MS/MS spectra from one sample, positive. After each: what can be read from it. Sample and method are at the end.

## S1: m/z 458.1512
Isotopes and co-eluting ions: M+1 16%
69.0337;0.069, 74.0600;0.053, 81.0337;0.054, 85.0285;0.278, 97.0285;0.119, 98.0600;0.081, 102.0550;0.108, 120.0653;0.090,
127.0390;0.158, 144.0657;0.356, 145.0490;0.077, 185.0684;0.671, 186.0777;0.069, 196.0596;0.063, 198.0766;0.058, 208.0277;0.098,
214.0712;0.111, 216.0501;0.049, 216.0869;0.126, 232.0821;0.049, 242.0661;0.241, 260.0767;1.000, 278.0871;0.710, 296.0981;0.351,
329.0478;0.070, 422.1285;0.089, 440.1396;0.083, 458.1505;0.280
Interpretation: Ion formula probably C16H28NO14+. Retention 589 s. CE 30.
Peaks: 458.1505 C16H28NO14+ (precursor); 440.1396 C16H26NO13+ (loss of H2O); 422.1285 C16H24NO12+ (loss of 2 H2O); 296.0981 C10H18NO9+; 278.0871 C10H16NO8+; 260.0767 C10H14NO7+; 242.0661 C10H12NO6+; 232.0821 C9H14NO6+; 216.0869 C9H14NO5+; 216.0501 C8H10NO6+; 214.0712 C9H12NO5+; 198.0766 C9H12NO4+; 196.0596 C9H10NO4+; 185.0684 C8H11NO4+•; 145.0490 C6H9O4+; 144.0657 C6H10NO3+; 127.0390 C6H7O3+; 120.0653 C4H10NO3+; 102.0550 C4H8NO2+; 98.0600 C5H8NO+; 97.0285 C5H5O2+; 85.0285 C4H5O2+; 81.0337 C5H5O+; 74.0600 C3H8NO+; 69.0337 C4H5O+

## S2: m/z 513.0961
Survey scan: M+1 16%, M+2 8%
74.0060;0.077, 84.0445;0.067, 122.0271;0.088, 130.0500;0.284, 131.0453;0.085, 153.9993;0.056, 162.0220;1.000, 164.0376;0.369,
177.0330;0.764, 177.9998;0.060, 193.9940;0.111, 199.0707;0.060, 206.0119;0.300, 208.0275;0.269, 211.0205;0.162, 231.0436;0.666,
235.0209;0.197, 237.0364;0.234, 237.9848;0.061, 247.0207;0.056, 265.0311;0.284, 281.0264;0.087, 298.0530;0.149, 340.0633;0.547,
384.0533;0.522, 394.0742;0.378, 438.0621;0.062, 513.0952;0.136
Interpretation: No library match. Formula candidates: C16H25N4O11S2+ (score 0.11, explains 100%). Precursor loses C5H7NO3 to 384.0533. Fragments with one fitting formula: 130.0500 C5H8NO3+, 84.0445 C4H6NO+. Retention 589 s. CE 30.

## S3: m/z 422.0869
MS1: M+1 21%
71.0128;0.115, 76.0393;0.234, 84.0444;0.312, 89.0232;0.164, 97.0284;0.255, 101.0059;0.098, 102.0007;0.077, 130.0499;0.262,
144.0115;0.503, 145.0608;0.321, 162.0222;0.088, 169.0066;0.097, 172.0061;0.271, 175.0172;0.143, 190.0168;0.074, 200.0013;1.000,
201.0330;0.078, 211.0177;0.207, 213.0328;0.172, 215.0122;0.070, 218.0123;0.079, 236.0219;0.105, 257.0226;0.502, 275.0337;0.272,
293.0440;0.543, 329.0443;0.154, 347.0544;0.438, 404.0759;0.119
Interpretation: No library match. Formula candidates: C14H20N3O10S+ (score 0.89, explains 100%). If right, neutral C14H19N3O10S, [M+H]+. Under C14H20N3O10S+: main product ions: 404.0759 C14H18N3O9S+, 347.0544 C12H15N2O8S+, 329.0443 C12H13N2O7S+, 293.0440 C9H13N2O7S+, 275.0337 C9H11N2O6S+, 257.0226 C9H9N2O5S+, 236.0219 C7H10NO6S+, 218.0123 C7H8NO5S+, 215.0122 C7H7N2O4S+, 213.0328 C8H9N2O3S+, 211.0177 C8H7N2O3S+, 201.0330 C7H9N2O3S+, 200.0013 C7H6NO4S+, 190.0168 C6H8NO4S+, 172.0061 C6H6NO3S+, 169.0066 C6H5N2O2S+, 162.0222 C5H8NO3S+, 145.0608 C5H9N2O3+, 144.0115 C5H6NO2S+, 130.0499 C5H8NO3+, 102.0007 C3H4NOS+, 101.0059 C4H5OS+, 97.0284 C5H5O2+, 89.0232 C3H5O3+, 84.0444 C4H6NO+, 76.0393 C2H6NO2+, 71.0128 C3H3O2+. Precursor loses H2O to 404.0759, C2H5NO2 to 347.0544, C5H7NO3 to 293.0440. Retention 590 s. CE 30.

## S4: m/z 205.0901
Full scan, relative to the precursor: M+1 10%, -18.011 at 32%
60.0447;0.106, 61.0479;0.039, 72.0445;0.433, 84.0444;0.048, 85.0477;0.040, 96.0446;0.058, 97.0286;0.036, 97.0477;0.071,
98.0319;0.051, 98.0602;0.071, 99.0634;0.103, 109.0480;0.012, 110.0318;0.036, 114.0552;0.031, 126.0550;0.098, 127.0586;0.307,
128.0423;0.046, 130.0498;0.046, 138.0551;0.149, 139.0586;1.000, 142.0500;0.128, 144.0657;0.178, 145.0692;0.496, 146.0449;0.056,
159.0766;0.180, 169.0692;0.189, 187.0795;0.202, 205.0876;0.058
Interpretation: Ion formula C8H14NO5+; adduct and structure open. The selected precursor is its M+1 isotope peak. Retention 593 s. CE 30.

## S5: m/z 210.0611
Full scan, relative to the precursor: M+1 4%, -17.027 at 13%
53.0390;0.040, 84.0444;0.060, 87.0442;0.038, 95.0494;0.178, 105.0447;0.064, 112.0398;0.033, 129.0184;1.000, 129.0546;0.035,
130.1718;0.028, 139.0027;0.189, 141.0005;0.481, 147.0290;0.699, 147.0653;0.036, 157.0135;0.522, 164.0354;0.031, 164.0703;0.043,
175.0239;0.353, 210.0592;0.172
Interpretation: Likely Citric acid, O=C(O)CC(O)(CC(=O)O)C(=O)O (C6H8O7, [M+NH4]+). Likely class: Carboxylic acids and derivatives. Retention 594 s. CE 30.
Chance of each structure for C6H8O7 [M+NH4]+: Citric acid, O=C(O)CC(O)(CC(=O)O)C(=O)O 0.75; 2-(dioxiran-3-ylmethyl)-2-hydroxybutanedioic acid, O=C(O)CC(O)(CC1OO1)C(=O)O 0.08; none of these 0.17
Peaks: 210.0592 C6H12NO7+ (precursor); 175.0239 C6H7O6+ (loss of H2O + NH3); 157.0135 C6H5O5+ (loss of 2 H2O + NH3); 147.0290 C5H7O5+ (loss of CH5NO2); 129.0184 C5H5O4+ (loss of CH7NO3); 53.0390 C4H5+

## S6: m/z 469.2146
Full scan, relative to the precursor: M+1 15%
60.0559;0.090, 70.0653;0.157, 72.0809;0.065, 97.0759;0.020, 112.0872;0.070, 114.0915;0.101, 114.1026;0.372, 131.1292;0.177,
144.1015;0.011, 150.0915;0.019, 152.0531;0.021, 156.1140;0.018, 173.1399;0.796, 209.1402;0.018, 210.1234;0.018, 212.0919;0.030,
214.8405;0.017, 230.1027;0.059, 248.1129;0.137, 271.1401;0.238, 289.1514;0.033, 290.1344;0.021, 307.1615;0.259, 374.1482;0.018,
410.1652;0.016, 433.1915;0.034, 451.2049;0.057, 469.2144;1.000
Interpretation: C17H33N4O11+; most likely C17H32N4O11 as [M+H]+. No structure assigned. Retention 595 s. CE 30.
Peaks: 469.2144 C17H33N4O11+ (precursor); 451.2049 C17H31N4O10+ (loss of H2O); 307.1615 C11H23N4O6+; 289.1514 C11H21N4O5+; 271.1401 C11H19N4O4+; 248.1129 C10H18NO6+; 230.1027 C10H16NO5+; 173.1399 C7H17N4O+; 131.1292 C5H15N4+; 114.1026 C5H12N3+; 114.0915 C6H12NO+; 112.0872 C5H10N3+; 72.0809 C4H10N+; 70.0653 C4H8N+

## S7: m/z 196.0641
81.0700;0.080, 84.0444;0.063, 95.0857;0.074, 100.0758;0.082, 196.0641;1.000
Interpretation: [M+H]+ of C6H13NO4S; probably MES, O=S(=O)(O)CCN1CCOCC1 or a near isomer. The spectrum may be mixed. Retention 597 s. CE 30.
Chance of each structure for C6H13NO4S [M+H]+: MES, O=S(=O)(O)CCN1CCOCC1 0.47; none of these 0.53
Peaks: 196.0641 C6H14NO4S+ (precursor); 100.0758 C5H10NO+ (loss of CH4O3S); 84.0444 C4H6NO+; 81.0700 C6H9+

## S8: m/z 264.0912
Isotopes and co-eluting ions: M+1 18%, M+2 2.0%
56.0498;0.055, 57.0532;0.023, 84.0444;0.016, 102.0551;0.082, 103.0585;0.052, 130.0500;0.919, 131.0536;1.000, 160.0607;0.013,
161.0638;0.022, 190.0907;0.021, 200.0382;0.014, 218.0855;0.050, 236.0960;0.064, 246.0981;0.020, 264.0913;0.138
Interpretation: Ion formula C9H15N2O7+; adduct and structure open. The selected precursor is its M+1 isotope peak. Retention 599 s. CE 30.

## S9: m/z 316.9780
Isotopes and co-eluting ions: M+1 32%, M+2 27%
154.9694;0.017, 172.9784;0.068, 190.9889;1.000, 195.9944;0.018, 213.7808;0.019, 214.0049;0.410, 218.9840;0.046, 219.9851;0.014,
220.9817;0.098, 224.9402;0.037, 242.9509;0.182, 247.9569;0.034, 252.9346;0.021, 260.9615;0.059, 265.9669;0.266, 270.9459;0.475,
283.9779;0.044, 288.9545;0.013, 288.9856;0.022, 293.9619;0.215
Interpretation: Likely inorganic or metal-containing ion. Retention 603 s. CE 30.

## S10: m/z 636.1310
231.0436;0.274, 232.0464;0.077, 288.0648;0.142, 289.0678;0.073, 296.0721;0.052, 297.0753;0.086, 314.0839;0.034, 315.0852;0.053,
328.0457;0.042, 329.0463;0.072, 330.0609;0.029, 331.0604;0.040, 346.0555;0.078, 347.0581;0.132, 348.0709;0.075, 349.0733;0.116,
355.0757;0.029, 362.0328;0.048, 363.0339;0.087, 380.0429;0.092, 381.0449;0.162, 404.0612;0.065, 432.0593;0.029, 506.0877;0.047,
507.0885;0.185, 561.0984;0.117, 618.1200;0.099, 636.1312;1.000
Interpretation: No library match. Formula: undetermined. Precursor loses H2O to 618.1200, C2H5NO2 to 561.0984, C5H7NO3 to 507.0885. Retention 606 s. CE 30.

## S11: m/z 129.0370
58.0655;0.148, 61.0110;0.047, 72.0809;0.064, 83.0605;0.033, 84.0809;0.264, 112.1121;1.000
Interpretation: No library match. Formula: undetermined. The spectrum may be mixed. Retention 610 s. CE 30.

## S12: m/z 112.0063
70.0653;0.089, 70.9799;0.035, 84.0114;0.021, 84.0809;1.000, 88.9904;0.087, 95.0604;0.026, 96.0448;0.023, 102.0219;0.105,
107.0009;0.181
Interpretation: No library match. Formula: undetermined. The spectrum may be mixed. Retention 616 s. CE 30.

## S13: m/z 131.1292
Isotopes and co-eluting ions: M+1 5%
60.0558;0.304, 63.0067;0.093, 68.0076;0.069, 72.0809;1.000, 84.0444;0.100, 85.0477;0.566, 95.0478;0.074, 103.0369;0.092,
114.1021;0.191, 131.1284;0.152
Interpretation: Tentatively Agmatine, N=C(N)NCCCCN (C5H14N4, [M+H]+). Likely class: Organonitrogen compounds. Retention 682 s. CE 30.
Chance of each structure for C5H14N4 [M+H]+: Agmatine, N=C(N)NCCCCN 0.69; none of these 0.31
Peaks: 131.1284 C5H15N4+ (precursor); 114.1021 C5H12N3+ (loss of NH3); 72.0809 C4H10N+ (loss of CH5N3)

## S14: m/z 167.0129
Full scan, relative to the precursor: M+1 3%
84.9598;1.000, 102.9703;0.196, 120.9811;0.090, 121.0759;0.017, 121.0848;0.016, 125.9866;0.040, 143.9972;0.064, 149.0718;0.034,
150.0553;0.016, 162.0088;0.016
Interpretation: Likely inorganic or metal-containing ion. Retention 682 s. CE 30.

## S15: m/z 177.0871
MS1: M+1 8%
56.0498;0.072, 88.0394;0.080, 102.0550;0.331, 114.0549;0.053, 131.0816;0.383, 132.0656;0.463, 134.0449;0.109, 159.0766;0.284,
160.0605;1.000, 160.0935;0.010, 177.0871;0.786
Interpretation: Likely 2-[2-aminoethyl(carboxymethyl)amino]acetic acid, NCCN(CC(=O)O)CC(=O)O (C6H12N2O4, [M+H]+). Retention 751 s. CE 30.
Chance of each structure for C6H12N2O4 [M+H]+: 2-[2-aminoethyl(carboxymethyl)amino]acetic acid, NCCN(CC(=O)O)CC(=O)O 0.71; Ethylenediaminediacetic acid, O=C(O)CNCCNCC(=O)O 0.04; none of these 0.25
Peaks: 177.0871 C6H13N2O4+ (precursor); 160.0605 C6H10NO4+ (loss of NH3); 159.0766 C6H11N2O3+ (loss of H2O); 134.0449 C4H8NO4+ (loss of C2H5N); 132.0656 C5H10NO3+ (loss of CH3NO); 131.0816 C5H11N2O2+ (loss of CH2O2); 114.0549 C5H8NO2+ (loss of CH5NO2); 102.0550 C4H8NO2+ (loss of C2H5NO2); 88.0394 C3H6NO2+ (loss of C3H7NO2); 56.0498 C3H6N+

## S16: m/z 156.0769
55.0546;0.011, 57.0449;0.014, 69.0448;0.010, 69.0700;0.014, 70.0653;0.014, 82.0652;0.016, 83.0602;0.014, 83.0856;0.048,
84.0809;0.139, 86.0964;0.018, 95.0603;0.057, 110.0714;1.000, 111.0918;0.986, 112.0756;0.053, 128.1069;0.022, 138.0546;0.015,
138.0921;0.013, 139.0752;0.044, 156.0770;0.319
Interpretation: Likely histidine, NC(Cc1c[nH]cn1)C(=O)O (C6H9N3O2, [M+H]+). Likely class: Carboxylic acids and derivatives. The spectrum may be mixed. Retention 755 s. CE 30.
Chance of each structure for C6H9N3O2 [M+H]+: histidine, NC(Cc1c[nH]cn1)C(=O)O 0.76; none of these 0.24
Peaks: 156.0770 C6H10N3O2+ (precursor); 110.0714 C5H8N3+ histidine immonium; 95.0603 C5H7N2+ (loss of CH3NO2); 84.0809 C5H10N+ (loss of CN2O2)

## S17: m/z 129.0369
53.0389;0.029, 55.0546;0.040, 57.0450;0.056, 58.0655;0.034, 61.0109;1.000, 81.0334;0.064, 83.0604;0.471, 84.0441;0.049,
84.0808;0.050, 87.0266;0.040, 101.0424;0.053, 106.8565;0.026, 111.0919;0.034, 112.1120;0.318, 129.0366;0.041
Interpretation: Ion formula probably C6H9OS+. The spectrum may be mixed. Retention 776 s. CE 30.
Chance of each structure for C6H8OS [M+H]+: Furfuryl methyl sulfide, CSCc1ccco1 0.48; none of these 0.52
Peaks: 129.0366 C6H9OS+ (precursor); 101.0424 C5H9S+ (loss of CO); 81.0334 C5H5O+ (loss of CH4S); 61.0109 C2H5S+ (loss of C4H4O); 55.0546 C4H7+ (loss of C2H2OS)

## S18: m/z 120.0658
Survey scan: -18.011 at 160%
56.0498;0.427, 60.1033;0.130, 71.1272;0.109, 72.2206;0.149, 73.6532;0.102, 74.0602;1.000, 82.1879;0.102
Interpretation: C4H10NO3+; most likely C4H9NO3 as [M+H]+. No structure assigned. Retention 786 s. CE 30.
Peaks: 74.0602 C3H8NO+ (loss of CH2O2); 56.0498 C3H6N+ (loss of CH2O2 + H2O)

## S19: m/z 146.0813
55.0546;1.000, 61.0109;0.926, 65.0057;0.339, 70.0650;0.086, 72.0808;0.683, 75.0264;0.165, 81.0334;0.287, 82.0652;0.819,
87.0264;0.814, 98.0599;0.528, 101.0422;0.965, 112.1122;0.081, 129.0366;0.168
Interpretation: [M+H]+ of C6H11NO3; a weak lead is N-Isobutyrylglycine, CC(C)C(=O)NCC(=O)O or something close to it. The spectrum may be mixed. Retention 787 s. CE 30.

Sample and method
Species: Arabidopsis thaliana
MS platform: Thermo Q Exactive HF hybrid Orbitrap
Run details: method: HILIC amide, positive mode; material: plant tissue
Study: Arabidopsis Nit1 knockout metabolomics
Accession: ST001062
